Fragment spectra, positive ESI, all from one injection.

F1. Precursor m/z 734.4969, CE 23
strong (>30%): 184.0732 [C5H15NO4P+]
medium (5-30%): 500.4923 218.8057 722.5613 530.9606 185.0768 96.0508
-> C38H73NO10P+; most likely C38H72NO10P as [M+H]+. No structure assigned. Class: Glycerophospholipids. Elutes at 336 s.

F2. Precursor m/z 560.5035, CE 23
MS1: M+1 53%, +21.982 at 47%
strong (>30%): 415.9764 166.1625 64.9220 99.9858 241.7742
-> Likely inorganic or metal-containing ion. Elutes at 302 s.

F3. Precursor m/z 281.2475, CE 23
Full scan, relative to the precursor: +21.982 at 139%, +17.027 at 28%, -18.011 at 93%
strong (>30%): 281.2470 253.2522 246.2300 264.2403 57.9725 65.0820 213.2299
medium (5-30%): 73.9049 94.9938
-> C18H33O2+; most likely C18H32O2 as [M+H]+. No structure assigned. Elutes at 295 s.

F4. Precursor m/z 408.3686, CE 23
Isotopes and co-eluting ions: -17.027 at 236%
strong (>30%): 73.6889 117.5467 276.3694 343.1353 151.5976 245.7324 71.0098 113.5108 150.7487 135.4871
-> Best ion formula, uncertain: C22H50NO5+. Another ion of the same compound would help confirm this. Some main peaks are unassigned, so the spectrum may be mixed. Elutes at 322 s.

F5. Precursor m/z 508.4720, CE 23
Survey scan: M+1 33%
strong (>30%): 508.4747 [precursor] 280.2633 [C18H34NO+] 245.2262 [C18H29+] 263.2372 [C18H31O+] 298.2737 [C18H36NO2+]
medium (5-30%): 252.2320 [C16H30NO+] 179.1787 [C13H23+] 81.0698 [C6H9+] 235.2065 [C16H27O+] 86.0964 [C5H12N+]
-> Best ion formula, uncertain: C32H62NO3+. Elutes at 366 s.

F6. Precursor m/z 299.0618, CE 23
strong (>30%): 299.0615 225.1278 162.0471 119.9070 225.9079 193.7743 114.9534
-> Likely inorganic or metal-containing ion. The spectrum may be mixed. Elutes at 295 s.

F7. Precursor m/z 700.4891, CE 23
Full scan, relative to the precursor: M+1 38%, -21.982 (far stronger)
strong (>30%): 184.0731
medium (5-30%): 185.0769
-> Best ion formula, uncertain: C36H72NNaO8P+. Class: Glycerophospholipids. Elutes at 386 s.

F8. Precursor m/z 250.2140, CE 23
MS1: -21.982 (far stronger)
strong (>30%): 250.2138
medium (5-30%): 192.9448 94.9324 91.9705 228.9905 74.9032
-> Best ion formula, uncertain: C14H29NNaO+. Another ion of the same compound would help confirm this. Some main peaks are unassigned, so the spectrum may be mixed. Elutes at 269 s.

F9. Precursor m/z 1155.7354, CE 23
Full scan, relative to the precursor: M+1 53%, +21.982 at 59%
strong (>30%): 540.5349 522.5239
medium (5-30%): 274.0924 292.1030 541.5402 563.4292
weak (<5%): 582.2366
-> Composition C57H107N2O21+; not identified further. Some main peaks are unassigned, so the spectrum may be mixed. Elutes at 367 s.

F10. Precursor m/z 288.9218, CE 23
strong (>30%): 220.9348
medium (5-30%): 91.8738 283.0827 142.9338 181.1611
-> Likely inorganic or metal-containing ion. Elutes at 294 s.

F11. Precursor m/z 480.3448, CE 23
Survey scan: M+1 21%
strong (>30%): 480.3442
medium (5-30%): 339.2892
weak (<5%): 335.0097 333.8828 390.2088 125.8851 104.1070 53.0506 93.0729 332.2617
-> Best ion formula, uncertain: C24H51NO6P+. The call may need more than this one scan. Elutes at 297 s.

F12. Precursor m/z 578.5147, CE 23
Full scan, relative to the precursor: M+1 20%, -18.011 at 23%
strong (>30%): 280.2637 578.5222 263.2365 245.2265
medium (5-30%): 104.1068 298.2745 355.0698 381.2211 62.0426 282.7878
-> Candidate ion formulas, none certain: C36H68NO4+, score 0.87. Assuming C36H68NO4+: main product ions: 298.2745 C18H36NO2+, 280.2637 C18H34NO+, 263.2365 C18H31O+, 245.2265 C18H29+. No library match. Elutes at 351 s.

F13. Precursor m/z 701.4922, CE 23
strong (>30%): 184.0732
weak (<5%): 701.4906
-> Best ion formula, uncertain: C36H72NNaO8P+. What was isolated is the M+1 isotope of that ion. The spectrum may be mixed. Elutes at 388 s.

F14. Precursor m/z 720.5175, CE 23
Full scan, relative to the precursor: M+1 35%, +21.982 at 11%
strong (>30%): 184.0732 [C5H15NO4P+]
medium (5-30%): 720.5149 [precursor]
-> C38H75NO9P+; most likely C38H74NO9P as [M+H]+. No structure assigned. Class: Glycerophospholipids. Elutes at 351 s.

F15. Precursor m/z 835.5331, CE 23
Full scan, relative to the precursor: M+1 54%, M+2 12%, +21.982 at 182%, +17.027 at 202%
strong (>30%): 575.5030 [C37H67O4+]
medium (5-30%): 748.4943 184.0736 [C9H12O4+•] 767.4819 835.5301 [precursor] 356.0719 357.0674 355.0701 774.2101 339.2898 [C21H39O3+]
-> C43H80O13P+; most likely C43H79O13P as [M+H]+. No structure assigned. Class: Glycerophospholipids. Elutes at 380 s.

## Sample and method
Source: Homo sapiens
MS platform: Thermo Orbitrap Exploris 240
Sample metadata: treatment: HCMV infection (TB40/E-GFP); time: 48 hours post infection; material: cultured fibroblast cells; strain: HFF-hTERT fibroblasts; chromatography: Reversed phase; Phenomenex Kinetex C18 (100 x 2.1mm,2.6um); sample source: Primary human fibroblast cells (HFF)
Title: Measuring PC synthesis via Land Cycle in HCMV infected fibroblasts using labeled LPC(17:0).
